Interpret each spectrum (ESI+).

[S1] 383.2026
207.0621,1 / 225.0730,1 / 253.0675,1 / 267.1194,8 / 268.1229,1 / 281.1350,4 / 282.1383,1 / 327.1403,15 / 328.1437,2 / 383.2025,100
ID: Mass differences fit C4H8 to 327.1403. Likely Tributyl citrate, CCCCOC(=O)CC(O)(CC(=O)OCCCC)C(=O)OCCCC (C18H32O7, [M+Na]+). Class: Carboxylic acids and derivatives. It comes off at 9.8 min.
Chance of each structure for C18H32O7 [M+Na]+: Tributyl citrate, CCCCOC(=O)CC(O)(CC(=O)OCCCC)C(=O)OCCCC: 0.86; tris(2-methylpropyl) 2-hydroxypropane-1,2,3-tricarboxylate, CC(C)COC(=O)CC(O)(CC(=O)OCC(C)C)C(=O)OCC(C)C: 0.06; none of these: 0.08

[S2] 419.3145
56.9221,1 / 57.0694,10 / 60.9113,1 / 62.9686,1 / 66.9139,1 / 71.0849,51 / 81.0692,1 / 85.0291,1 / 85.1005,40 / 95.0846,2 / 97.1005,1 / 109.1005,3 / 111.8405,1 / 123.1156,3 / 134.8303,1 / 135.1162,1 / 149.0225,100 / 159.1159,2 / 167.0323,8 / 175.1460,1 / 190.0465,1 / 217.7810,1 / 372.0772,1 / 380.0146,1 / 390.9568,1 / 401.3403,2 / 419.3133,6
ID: Small ions: 85.1005 C6H13+, 71.0849 C5H11+, 57.0694 C4H9+. Ranked ion formulas (unconfirmed): C26H43O4+ (score 0.88, explains 81%). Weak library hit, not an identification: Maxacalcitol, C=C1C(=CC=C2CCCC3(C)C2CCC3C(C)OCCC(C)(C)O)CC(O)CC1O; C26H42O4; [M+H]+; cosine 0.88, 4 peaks. It comes off at 11.7 min.

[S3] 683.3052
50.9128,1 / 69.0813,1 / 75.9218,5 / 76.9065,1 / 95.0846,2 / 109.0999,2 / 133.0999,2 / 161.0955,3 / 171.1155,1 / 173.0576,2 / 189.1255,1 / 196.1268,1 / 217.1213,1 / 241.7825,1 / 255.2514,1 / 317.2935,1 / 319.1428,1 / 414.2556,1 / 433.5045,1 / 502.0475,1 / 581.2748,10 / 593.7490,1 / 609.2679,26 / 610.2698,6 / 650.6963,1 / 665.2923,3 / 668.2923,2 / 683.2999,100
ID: Mass differences fit H2O to 665.2923. Ion formula probably C38H43N4O8+. It comes off at 10.2 min.

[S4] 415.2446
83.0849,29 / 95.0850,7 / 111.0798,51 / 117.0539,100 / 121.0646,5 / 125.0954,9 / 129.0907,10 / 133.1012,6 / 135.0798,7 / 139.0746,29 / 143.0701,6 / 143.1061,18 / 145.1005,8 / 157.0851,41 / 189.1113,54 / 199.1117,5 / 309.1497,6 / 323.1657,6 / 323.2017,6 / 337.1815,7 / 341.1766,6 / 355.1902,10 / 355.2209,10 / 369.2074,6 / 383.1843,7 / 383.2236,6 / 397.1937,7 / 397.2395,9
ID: [M+H]+ of C18H39O8P; probably bis(2-butoxyethyl) 2-(3-hydroxybutoxy)ethyl phosphate, CCCCOCCOP(=O)(OCCOCCCC)OCCOCCC(C)O or a near isomer. Class: Organic phosphoric acids and derivatives. This scan alone may not settle the call. It comes off at 8.4 min.

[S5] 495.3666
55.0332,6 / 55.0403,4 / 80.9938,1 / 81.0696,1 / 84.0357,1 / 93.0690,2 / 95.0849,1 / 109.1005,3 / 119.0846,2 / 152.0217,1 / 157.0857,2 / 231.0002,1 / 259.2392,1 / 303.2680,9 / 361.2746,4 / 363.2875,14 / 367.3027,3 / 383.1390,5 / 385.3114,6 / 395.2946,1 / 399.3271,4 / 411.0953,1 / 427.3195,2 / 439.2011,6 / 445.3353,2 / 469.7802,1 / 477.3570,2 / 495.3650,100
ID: Ion formula probably C29H51O6+. It comes off at 11.4 min.

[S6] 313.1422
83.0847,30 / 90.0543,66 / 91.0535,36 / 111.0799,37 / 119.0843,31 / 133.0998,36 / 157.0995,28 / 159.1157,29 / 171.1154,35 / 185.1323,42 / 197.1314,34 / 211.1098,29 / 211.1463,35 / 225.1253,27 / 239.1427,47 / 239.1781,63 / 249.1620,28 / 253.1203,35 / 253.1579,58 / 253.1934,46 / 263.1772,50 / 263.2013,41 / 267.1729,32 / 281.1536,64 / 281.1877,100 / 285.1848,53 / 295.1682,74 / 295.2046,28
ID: Mass differences fit C2H4O2 to 253.1203, C2H2O3 to 239.1427. Composition C19H21O4+; not identified further. It comes off at 9.8 min.

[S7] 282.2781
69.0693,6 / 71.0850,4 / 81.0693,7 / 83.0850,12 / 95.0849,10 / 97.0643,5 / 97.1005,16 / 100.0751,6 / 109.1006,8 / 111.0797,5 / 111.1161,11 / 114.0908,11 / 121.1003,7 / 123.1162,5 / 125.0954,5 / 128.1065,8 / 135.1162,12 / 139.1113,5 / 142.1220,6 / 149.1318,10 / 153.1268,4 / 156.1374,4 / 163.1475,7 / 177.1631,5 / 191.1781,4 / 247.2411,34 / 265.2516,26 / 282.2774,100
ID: Mass differences fit NH3 to 265.2516, H2O + NH3 to 247.2411. Tentatively the lipid FA 18:1 amide (C18H35NO, [M+H]+). It comes off at 10.8 min.

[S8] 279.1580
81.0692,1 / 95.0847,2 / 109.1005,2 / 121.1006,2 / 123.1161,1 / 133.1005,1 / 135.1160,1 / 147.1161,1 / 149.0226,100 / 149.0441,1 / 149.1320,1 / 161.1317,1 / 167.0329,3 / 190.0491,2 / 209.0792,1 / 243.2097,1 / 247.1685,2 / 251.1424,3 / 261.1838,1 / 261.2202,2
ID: C16H23O4+; most likely C16H22O4 as [M+H]+. No structure assigned. Class: Benzene and substituted derivatives. It comes off at 9.8 min.
Chance of each structure for C16H22O4 [M+H]+: Dibutyl phthalate, CCCCOC(=O)c1ccccc1C(=O)OCCCC: 0.30; Diisobutyl phthalate, CC(C)COC(=O)c1ccccc1C(=O)OCC(C)C: 0.17; none of these: 0.53

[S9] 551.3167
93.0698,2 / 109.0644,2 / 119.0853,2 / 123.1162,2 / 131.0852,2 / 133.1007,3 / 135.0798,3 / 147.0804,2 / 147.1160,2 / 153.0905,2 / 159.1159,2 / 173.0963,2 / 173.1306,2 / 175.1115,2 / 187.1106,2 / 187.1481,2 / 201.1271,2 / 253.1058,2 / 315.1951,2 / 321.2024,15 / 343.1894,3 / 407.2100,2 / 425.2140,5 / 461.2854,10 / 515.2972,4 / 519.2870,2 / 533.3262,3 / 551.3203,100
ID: Small ions: 135.0798 C9H11O+, 133.1007 C10H13+, 109.0644 C7H9O+. Formula: undetermined. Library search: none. It comes off at 9.4 min.

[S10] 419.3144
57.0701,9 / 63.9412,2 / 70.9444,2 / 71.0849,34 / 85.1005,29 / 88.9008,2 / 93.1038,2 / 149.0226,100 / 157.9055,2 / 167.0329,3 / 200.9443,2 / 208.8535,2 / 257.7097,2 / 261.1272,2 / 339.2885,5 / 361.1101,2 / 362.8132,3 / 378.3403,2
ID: Small ions: 85.1005 C6H13+, 71.0849 C5H11+, 57.0701 C4H9+. Ranked ion formulas (unconfirmed): C26H43O4+ (score 0.87, explains 61%). If right, neutral C26H42O4, [M+H]+. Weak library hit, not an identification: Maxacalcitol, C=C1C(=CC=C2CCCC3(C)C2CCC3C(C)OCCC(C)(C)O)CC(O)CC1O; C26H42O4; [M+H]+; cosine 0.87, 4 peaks. It comes off at 11.9 min.

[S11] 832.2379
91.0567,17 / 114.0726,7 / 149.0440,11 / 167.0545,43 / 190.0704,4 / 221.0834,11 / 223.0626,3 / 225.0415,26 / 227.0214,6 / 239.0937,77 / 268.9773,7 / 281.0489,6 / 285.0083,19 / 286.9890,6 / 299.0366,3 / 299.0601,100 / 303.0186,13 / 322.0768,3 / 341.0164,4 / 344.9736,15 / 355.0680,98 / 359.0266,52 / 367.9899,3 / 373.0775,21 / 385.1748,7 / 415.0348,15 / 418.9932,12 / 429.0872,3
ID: Reads as siloxane background ion. It comes off at 12.0 min.

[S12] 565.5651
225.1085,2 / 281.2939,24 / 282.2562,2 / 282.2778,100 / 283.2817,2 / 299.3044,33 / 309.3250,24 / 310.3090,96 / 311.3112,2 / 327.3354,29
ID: [M+H]+ of C36H72N2O2; probably N-[2-(hexadecanoylamino)ethyl]octadecanamide, CCCCCCCCCCCCCCCCCC(=O)NCCNC(=O)CCCCCCCCCCCCCCC or a near isomer. Class: Fatty Acyls. It comes off at 12.1 min.
Chance of each structure for C36H72N2O2 [M+H]+: N-[2-(hexadecanoylamino)ethyl]octadecanamide, CCCCCCCCCCCCCCCCCC(=O)NCCNC(=O)CCCCCCCCCCCCCCC: 0.73; none of these: 0.27

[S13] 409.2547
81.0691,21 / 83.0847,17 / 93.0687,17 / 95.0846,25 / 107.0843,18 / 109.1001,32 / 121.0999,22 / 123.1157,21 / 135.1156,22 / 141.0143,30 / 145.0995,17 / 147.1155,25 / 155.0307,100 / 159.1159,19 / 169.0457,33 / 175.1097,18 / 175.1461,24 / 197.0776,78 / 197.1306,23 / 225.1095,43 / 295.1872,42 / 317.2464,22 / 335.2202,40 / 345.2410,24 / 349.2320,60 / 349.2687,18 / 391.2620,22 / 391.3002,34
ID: Mass differences fit C2H4O2 to 349.2320. Small ions: 147.1155 C11H15+, 109.1001 C8H13+, 95.0846 C7H11+. Ranked ion formulas (unconfirmed): C21H36F3O4+ (score 0.11, explains 76%). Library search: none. It comes off at 10.5 min.

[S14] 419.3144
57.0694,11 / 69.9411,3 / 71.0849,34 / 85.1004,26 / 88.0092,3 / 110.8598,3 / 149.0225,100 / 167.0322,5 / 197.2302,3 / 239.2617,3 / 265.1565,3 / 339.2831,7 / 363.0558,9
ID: Small ions: 85.1004 C6H13+, 71.0849 C5H11+, 57.0694 C4H9+. Ranked ion formulas (unconfirmed): C26H43O4+ (score 0.79, explains 57%). If right, neutral C26H42O4, [M+H]+. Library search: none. It comes off at 12.0 min.

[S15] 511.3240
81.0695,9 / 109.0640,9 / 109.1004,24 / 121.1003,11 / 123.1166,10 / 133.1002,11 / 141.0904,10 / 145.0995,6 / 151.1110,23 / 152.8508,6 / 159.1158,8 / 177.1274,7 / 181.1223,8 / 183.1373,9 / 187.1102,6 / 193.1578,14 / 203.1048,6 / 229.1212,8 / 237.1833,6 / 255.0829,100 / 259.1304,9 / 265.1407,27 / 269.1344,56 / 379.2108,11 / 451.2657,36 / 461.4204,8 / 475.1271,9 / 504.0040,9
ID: Composition C28H47O8+; not identified further. This scan alone may not settle the call. It comes off at 10.0 min.

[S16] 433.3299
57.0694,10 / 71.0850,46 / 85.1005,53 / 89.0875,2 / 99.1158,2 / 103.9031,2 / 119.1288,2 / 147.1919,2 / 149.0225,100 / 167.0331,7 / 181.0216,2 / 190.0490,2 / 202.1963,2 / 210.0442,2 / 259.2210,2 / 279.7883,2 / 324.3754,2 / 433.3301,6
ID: C27H45O4+; most likely C27H44O4 as [M+H]+. No structure assigned. Class: Benzene and substituted derivatives. It comes off at 12.0 min.
Chance of each structure for C27H44O4 [M+H]+: CC(C)CCCCCCCOC(=O)c1ccccc1C(=O)OCCCCCCC(C)C: 0.14; 2-O-decyl 1-O-nonyl benzene-1,2-dicarboxylate, CCCCCCCCCCOC(=O)c1ccccc1C(=O)OCCCCCCCCC: 0.09; none of these: 0.77

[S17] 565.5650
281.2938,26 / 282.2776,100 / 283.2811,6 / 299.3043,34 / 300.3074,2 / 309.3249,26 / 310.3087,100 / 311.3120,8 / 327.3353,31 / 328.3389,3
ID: [M+H]+ of C36H72N2O2; probably N-[2-(hexadecanoylamino)ethyl]octadecanamide, CCCCCCCCCCCCCCCCCC(=O)NCCNC(=O)CCCCCCCCCCCCCCC or a near isomer. Class: Fatty Acyls. It comes off at 12.2 min.
Chance of each structure for C36H72N2O2 [M+H]+: N-[2-(hexadecanoylamino)ethyl]octadecanamide, CCCCCCCCCCCCCCCCCC(=O)NCCNC(=O)CCCCCCCCCCCCCCC: 0.73; none of these: 0.27

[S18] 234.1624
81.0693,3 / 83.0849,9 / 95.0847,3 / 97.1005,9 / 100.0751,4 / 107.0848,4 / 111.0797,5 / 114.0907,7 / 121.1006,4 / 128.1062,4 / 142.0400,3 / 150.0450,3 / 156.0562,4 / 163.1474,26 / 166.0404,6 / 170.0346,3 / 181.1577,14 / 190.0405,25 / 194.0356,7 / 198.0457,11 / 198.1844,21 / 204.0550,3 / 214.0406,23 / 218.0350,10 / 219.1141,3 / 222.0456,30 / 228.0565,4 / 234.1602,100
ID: Mass differences fit HCl to 198.1844. Ion formula probably C12H25ClNO+. It comes off at 8.8 min.

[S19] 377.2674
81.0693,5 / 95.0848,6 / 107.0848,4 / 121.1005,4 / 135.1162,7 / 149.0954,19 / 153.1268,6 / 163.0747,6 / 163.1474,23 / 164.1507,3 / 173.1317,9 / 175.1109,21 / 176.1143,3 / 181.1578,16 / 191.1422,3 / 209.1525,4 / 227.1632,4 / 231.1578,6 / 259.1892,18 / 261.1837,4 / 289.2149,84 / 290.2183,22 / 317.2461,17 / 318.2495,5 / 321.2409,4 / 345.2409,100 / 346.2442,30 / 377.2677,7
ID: Mass differences fit CH4O to 345.2409, C2H4O2 to 317.2461. C23H37O4+; most likely C23H36O4 as [M+H]+. No structure assigned. It comes off at 10.9 min.

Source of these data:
Instrument: Q Exactive
Run type: standard
Dataset: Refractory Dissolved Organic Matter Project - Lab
